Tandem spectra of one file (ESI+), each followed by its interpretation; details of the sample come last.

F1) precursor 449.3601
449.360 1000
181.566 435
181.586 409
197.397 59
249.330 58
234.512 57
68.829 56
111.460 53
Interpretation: Ion formula C26H50NaO4+; adduct and structure open. This ion alone may not settle the call. Elutes at 43.0 min.

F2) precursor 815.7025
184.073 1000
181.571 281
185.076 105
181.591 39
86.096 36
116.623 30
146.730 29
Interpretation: Likely formula C47H95N2O6P ([M+H]+, ion C47H96N2O6P+). Likely class: Sphingolipids. Elutes at 43.0 min.
Assigned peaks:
  184.073: C5H15NO4P+

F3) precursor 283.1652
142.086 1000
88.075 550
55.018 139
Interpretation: Best ion formula, uncertain: C14H23N2O4+. Elutes at 43.0 min.
Assigned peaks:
  55.018: C3H3O+
  88.075: C4H10NO+
  142.086: C7H12NO2+

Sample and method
Source: Homo sapiens
MS platform: Orbitrap Eclipse
Study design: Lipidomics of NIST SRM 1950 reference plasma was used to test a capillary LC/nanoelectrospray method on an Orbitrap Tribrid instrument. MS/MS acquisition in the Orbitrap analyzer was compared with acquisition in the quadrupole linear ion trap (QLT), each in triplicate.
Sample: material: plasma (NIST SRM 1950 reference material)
Title: Maximizing MS/MS Acquisition for Lipidomics Using Capillary Separation and Orbitrap Tribrid Mass Spectrometer
